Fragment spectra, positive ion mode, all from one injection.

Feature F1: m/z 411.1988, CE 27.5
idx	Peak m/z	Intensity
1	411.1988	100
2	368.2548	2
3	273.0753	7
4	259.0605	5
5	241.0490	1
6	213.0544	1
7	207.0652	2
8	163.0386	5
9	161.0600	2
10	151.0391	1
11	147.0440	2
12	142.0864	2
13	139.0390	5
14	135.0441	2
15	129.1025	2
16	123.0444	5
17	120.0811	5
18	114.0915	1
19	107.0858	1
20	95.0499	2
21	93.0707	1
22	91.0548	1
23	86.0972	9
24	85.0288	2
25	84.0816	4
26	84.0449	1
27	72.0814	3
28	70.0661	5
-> Fragments with one fitting formula: 142.0864 C7H12NO2+, 139.0390 C7H7O3+, 129.1025 C6H13N2O+, 123.0444 C7H7O2+, 120.0811 C8H10N+, 114.0915 C6H12NO+, 107.0858 C8H11+, 91.0548 C7H7+, 85.0288 C4H5O2+, 84.0449 C4H6NO+.

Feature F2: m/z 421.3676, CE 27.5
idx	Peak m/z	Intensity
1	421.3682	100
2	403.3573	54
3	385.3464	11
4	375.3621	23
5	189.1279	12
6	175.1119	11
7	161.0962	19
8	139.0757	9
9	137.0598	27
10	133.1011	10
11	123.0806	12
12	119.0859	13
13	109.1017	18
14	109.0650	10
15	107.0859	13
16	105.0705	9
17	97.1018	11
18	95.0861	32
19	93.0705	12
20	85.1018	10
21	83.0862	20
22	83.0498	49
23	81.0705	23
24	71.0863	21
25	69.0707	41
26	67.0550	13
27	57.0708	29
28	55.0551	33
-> Likely formula C27H48O3 ([M+H]+, ion C27H49O3+).
Peaks: 421.3682 = precursor | 403.3573 = C27H47O2+ loss of H2O | 385.3464 = C27H45O+ loss of 2 H2O | 375.3621 = C26H47O+ loss of CH2O2 | 189.1279 = C13H17O+ | 175.1119 = C12H15O+ | 161.0962 = C11H13O+ | 139.0757 = C8H11O2+ | 137.0598 = C8H9O2+ | 133.1011 = C10H13+ | 123.0806 = C8H11O+ | 119.0859 = C9H11+ | 109.1017 = C8H13+ | 109.0650 = C7H9O+ | 107.0859 = C8H11+ | 105.0705 = C8H9+ | 97.1018 = C7H13+ | 95.0861 = C7H11+ | 93.0705 = C7H9+ | 85.1018 = C6H13+ | 83.0862 = C6H11+ | 83.0498 = C5H7O+ | 81.0705 = C6H9+ | 71.0863 = C5H11+ | 69.0707 = C5H9+ | 67.0550 = C5H7+ | 57.0708 = C4H9+ | 55.0551 = C4H7+

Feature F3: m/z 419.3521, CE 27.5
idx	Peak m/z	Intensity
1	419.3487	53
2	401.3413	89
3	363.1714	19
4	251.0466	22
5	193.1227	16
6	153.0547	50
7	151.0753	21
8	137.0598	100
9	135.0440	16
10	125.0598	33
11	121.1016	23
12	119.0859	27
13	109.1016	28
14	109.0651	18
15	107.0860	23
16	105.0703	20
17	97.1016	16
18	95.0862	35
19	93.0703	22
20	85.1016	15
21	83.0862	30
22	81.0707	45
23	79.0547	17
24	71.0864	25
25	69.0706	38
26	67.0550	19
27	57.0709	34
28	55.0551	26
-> Mass differences fit H2O to 401.3413. Fragments with one fitting formula: 153.0547 C8H9O3+, 125.0598 C7H9O2+, 121.1016 C9H13+, 119.0859 C9H11+, 109.1016 C8H13+, 109.0651 C7H9O+, 107.0860 C8H11+, 105.0703 C8H9+, 97.1016 C7H13+, 93.0703 C7H9+, 85.1016 C6H13+, 79.0547 C6H7+.

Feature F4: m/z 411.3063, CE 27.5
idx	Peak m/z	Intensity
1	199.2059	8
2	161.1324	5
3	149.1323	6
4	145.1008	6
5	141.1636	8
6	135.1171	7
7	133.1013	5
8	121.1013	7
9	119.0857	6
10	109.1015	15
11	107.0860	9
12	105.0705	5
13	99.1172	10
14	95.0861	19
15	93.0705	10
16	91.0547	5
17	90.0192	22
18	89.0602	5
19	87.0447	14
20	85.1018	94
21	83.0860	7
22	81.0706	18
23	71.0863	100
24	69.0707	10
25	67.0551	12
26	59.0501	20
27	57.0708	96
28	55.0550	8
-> Fragments with one fitting formula: 149.1323 C11H17+, 141.1636 C10H21+, 135.1171 C10H15+, 133.1013 C10H13+, 121.1013 C9H13+, 119.0857 C9H11+, 109.1015 C8H13+, 107.0860 C8H11+, 99.1172 C7H15+, 95.0861 C7H11+, 93.0705 C7H9+, 91.0547 C7H7+, 89.0602 C4H9O2+, 83.0860 C6H11+.

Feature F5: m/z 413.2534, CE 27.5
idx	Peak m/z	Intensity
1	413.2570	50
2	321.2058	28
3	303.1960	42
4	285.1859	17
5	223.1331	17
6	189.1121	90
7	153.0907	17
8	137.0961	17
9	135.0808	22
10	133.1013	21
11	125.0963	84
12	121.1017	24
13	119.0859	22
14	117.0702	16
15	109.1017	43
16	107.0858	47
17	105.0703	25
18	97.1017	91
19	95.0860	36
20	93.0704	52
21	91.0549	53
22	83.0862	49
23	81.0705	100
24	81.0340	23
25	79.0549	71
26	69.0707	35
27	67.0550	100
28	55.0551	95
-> Fragments with one fitting formula: 137.0961 C9H13O+, 135.0808 C9H11O+, 133.1013 C10H13+, 125.0963 C8H13O+, 121.1017 C9H13+, 119.0859 C9H11+, 117.0702 C9H9+, 109.1017 C8H13+, 107.0858 C8H11+, 105.0703 C8H9+, 97.1017 C7H13+, 95.0860 C7H11+, 93.0704 C7H9+, 81.0340 C5H5O+.

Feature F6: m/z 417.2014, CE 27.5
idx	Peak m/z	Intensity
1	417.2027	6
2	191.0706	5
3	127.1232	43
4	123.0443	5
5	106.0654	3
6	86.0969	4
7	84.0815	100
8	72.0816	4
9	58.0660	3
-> Tentative composition C22H29N2O6+.
Peaks: 417.2027 = precursor | 191.0706 = C11H11O3+ | 127.1232 = C7H15N2+ | 123.0443 = C7H7O2+ | 84.0815 = C5H10N+

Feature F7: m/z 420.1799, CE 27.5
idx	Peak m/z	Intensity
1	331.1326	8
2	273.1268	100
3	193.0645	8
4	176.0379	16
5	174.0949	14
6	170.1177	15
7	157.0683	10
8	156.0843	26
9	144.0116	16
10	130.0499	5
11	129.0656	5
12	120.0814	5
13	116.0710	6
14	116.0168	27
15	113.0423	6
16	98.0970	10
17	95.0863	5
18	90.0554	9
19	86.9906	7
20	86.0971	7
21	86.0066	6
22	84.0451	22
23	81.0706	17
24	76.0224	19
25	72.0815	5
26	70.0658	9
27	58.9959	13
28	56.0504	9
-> Likely formula C17H29N3O7S ([M+H]+, ion C17H30N3O7S+). Likely class: Carboxylic acids and derivatives.
Peaks: 331.1326 = C14H23N2O5S+ loss of C3H7NO2 | 273.1268 = C12H21N2O3S+ loss of C5H9NO4 | 176.0379 = C6H10NO3S+ | 174.0949 = C8H16NOS+ | 170.1177 = C9H16NO2+ | 157.0683 = C8H13OS+ | 156.0843 = C8H14NS+ | 144.0116 = C5H6NO2S+ | 130.0499 = C5H8NO3+ | 129.0656 = C5H9N2O2+ | 120.0814 = C8H10N+ | 116.0710 = C5H10NO2+ | 116.0168 = C4H6NOS+ | 113.0423 = C6H9S+ | 98.0970 = C6H12N+ | 95.0863 = C7H11+ | 90.0554 = C3H8NO2+ | 86.9906 = C3H3OS+ | 86.0971 = C5H12N+ | 86.0066 = C3H4NS+ | 84.0451 = C4H6NO+ | 81.0706 = C6H9+ | 76.0224 = C2H6NS+ | 72.0815 = C4H10N+ | 70.0658 = C4H8N+ | 58.9959 = C2H3S+ | 56.0504 = C3H6N+

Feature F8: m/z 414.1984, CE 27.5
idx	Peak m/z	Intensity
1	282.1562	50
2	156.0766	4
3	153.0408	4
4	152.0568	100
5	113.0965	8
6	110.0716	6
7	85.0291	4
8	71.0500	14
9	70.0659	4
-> Tentative composition C17H28N5O7+. The call may need more than this one scan.
Peaks: 282.1562 = C12H20N5O3+ loss of C5H8O4 | 156.0766 = C6H10N3O2+ | 152.0568 = C5H6N5O+ | 113.0965 = C7H13O+ | 110.0716 = C5H8N3+ | 71.0500 = C4H7O+ | 70.0659 = C4H8N+

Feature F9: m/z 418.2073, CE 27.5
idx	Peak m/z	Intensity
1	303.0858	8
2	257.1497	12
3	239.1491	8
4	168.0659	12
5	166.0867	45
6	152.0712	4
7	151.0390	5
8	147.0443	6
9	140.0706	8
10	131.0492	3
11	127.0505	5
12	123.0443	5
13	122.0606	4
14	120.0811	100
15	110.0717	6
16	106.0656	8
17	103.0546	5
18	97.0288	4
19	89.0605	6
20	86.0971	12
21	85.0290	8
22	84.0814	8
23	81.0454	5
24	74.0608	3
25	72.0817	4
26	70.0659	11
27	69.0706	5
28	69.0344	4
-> Tentative composition C19H32NO9+.
Peaks: 239.1491 = C10H23O6+ loss of C9H9NO3 | 168.0659 = C8H10NO3+ | 166.0867 = C9H12NO2+ | 151.0390 = C8H7O3+ | 147.0443 = C9H7O2+ | 140.0706 = C7H10NO2+ | 123.0443 = C7H7O2+ | 120.0811 = C8H10N+ | 106.0656 = C7H8N+ | 103.0546 = C8H7+ | 97.0288 = C5H5O2+ | 89.0605 = C4H9O2+ | 86.0971 = C5H12N+ | 85.0290 = C4H5O2+ | 84.0814 = C5H10N+ | 72.0817 = C4H10N+ | 70.0659 = C4H8N+ | 69.0706 = C5H9+

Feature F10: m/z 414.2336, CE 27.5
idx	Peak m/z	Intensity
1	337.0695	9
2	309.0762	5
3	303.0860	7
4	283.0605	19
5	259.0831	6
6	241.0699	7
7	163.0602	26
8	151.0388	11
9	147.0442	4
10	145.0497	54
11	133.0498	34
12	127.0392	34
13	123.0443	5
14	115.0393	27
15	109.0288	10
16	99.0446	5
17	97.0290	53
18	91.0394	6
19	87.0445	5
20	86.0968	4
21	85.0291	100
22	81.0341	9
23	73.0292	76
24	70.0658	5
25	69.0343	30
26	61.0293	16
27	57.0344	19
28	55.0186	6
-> [M+NH4]+ of C17H32O10; a weak lead is hexyl 6-O-pentopyranosylhexopyranoside, CCCCCCOC1OC(COC2OCC(O)C(O)C2O)C(O)C(O)C1O or something close to it. Likely class: Fatty Acyls.
Candidates for C17H32O10 [M+NH4]+, with the chance of each: 60% hexyl 6-O-pentopyranosylhexopyranoside, CCCCCCOC1OC(COC2OCC(O)C(O)C2O)C(O)C(O)C1O | 3% 1-Hexanol arabinosylglucoside, CCCCCCOC1OC(COC2OC(CO)C(O)C2O)C(O)C(O)C1O | 37% other
Peaks: 163.0602 = C6H11O5+ | 151.0388 = C8H7O3+ | 147.0442 = C9H7O2+ | 145.0497 = C6H9O4+ | 133.0498 = C5H9O4+ | 127.0392 = C6H7O3+ | 123.0443 = C7H7O2+ | 115.0393 = C5H7O3+ | 109.0288 = C6H5O2+ | 99.0446 = C5H7O2+ | 97.0290 = C5H5O2+ | 91.0394 = C3H7O3+ | 87.0445 = C4H7O2+ | 85.0291 = C4H5O2+ | 81.0341 = C5H5O+ | 73.0292 = C3H5O2+ | 69.0343 = C4H5O+ | 61.0293 = C2H5O2+ | 57.0344 = C3H5O+ | 55.0186 = C3H3O+

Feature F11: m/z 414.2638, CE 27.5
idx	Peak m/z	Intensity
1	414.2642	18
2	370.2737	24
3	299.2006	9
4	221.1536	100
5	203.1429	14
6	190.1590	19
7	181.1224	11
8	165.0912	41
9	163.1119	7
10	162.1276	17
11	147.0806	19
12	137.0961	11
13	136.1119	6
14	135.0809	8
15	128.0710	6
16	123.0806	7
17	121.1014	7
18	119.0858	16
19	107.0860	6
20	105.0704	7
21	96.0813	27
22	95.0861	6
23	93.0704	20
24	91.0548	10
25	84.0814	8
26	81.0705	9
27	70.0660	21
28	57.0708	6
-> Likely formula C25H35NO4 ([M+H]+, ion C25H36NO4+).
Peaks: 414.2642 = precursor | 370.2737 = C24H36NO2+ loss of CO2 | 299.2006 = C20H27O2+ loss of C5H9NO2 | 221.1536 = C14H21O2+ loss of C11H15NO2 | 203.1429 = C14H19O+ | 190.1590 = C13H20N+ | 181.1224 = C11H17O2+ | 165.0912 = C10H13O2+ | 163.1119 = C11H15O+ | 162.1276 = C11H16N+ | 147.0806 = C10H11O+ | 137.0961 = C9H13O+ | 136.1119 = C9H14N+ | 135.0809 = C9H11O+ | 128.0710 = C6H10NO2+ | 123.0806 = C8H11O+ | 121.1014 = C9H13+ | 119.0858 = C9H11+ | 107.0860 = C8H11+ | 105.0704 = C8H9+ | 96.0813 = C6H10N+ | 95.0861 = C7H11+ | 93.0704 = C7H9+ | 91.0548 = C7H7+ | 84.0814 = C5H10N+ | 81.0705 = C6H9+ | 70.0660 = C4H8N+ | 57.0708 = C4H9+

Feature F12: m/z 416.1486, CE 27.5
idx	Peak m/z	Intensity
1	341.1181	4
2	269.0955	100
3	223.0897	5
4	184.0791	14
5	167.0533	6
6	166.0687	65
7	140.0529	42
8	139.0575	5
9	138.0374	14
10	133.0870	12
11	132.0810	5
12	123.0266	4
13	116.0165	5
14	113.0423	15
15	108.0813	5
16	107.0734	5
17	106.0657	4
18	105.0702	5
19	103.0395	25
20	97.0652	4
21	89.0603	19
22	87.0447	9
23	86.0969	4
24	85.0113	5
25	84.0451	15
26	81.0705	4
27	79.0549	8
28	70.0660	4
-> Formula candidates: C17H26N3O7S+ (77% of fragment height). Fragments with one fitting formula: 103.0395 C4H7O3+, 89.0603 C4H9O2+.

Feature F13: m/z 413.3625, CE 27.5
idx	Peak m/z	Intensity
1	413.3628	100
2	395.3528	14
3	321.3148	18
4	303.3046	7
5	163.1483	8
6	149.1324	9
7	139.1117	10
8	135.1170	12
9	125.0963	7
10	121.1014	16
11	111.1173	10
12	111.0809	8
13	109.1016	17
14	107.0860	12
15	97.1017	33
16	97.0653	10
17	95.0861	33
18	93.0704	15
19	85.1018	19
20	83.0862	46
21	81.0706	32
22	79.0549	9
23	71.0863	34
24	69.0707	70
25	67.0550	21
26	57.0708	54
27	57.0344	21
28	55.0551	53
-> The ion is C25H49O4+.
Peaks: 413.3628 = precursor | 395.3528 = C25H47O3+ loss of H2O | 321.3148 = C22H41O+ loss of C3H8O3 | 303.3046 = C22H39+ loss of C3H10O4 | 163.1483 = C12H19+ | 149.1324 = C11H17+ | 139.1117 = C9H15O+ | 135.1170 = C10H15+ | 125.0963 = C8H13O+ | 121.1014 = C9H13+ | 111.1173 = C8H15+ | 111.0809 = C7H11O+ | 109.1016 = C8H13+ | 107.0860 = C8H11+ | 97.1017 = C7H13+ | 97.0653 = C6H9O+ | 95.0861 = C7H11+ | 93.0704 = C7H9+ | 85.1018 = C6H13+ | 83.0862 = C6H11+ | 81.0706 = C6H9+ | 79.0549 = C6H7+ | 71.0863 = C5H11+ | 69.0707 = C5H9+ | 67.0550 = C5H7+ | 57.0708 = C4H9+ | 57.0344 = C3H5O+ | 55.0551 = C4H7+

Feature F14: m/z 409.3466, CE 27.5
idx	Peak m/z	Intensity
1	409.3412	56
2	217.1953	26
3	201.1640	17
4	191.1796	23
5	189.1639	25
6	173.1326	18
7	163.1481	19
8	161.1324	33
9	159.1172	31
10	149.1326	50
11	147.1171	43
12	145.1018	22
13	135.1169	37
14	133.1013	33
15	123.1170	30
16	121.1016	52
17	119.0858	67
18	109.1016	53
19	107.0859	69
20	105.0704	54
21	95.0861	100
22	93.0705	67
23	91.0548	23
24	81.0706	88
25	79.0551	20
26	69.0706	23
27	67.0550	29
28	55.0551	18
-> Fragments with one fitting formula: 173.1326 C13H17+, 163.1481 C12H19+, 161.1324 C12H17+, 159.1172 C12H15+, 149.1326 C11H17+, 147.1171 C11H15+, 145.1018 C11H13+, 135.1169 C10H15+, 133.1013 C10H13+, 123.1170 C9H15+, 121.1016 C9H13+, 119.0858 C9H11+, 109.1016 C8H13+, 107.0859 C8H11+, 105.0704 C8H9+, 95.0861 C7H11+, 91.0548 C7H7+.

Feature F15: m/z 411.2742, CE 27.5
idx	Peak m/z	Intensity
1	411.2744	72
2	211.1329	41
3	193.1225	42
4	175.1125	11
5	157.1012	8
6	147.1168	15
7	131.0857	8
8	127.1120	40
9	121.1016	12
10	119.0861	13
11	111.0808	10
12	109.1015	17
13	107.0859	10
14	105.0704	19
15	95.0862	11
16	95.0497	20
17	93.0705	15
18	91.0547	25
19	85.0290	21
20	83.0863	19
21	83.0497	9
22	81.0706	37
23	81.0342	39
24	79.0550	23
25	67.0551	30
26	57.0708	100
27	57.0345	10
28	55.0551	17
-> Tentative composition C23H39O6+.
Peaks: 411.2744 = precursor | 211.1329 = C12H19O3+ | 193.1225 = C12H17O2+ | 175.1125 = C12H15O+ | 157.1012 = C12H13+ | 147.1168 = C11H15+ | 131.0857 = C10H11+ | 127.1120 = C8H15O+ | 121.1016 = C9H13+ | 119.0861 = C9H11+ | 111.0808 = C7H11O+ | 109.1015 = C8H13+ | 107.0859 = C8H11+ | 105.0704 = C8H9+ | 95.0862 = C7H11+ | 95.0497 = C6H7O+ | 93.0705 = C7H9+ | 91.0547 = C7H7+ | 85.0290 = C4H5O2+ | 83.0863 = C6H11+ | 83.0497 = C5H7O+ | 81.0706 = C6H9+ | 81.0342 = C5H5O+ | 79.0550 = C6H7+ | 67.0551 = C5H7+ | 57.0708 = C4H9+ | 57.0345 = C3H5O+ | 55.0551 = C4H7+

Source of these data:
Species named by the depositors: Tamarindus indica
Instrument: Q Exactive
Data set: Reference metabolome of Tamarindus indica, several tissues, redundant spectra removed
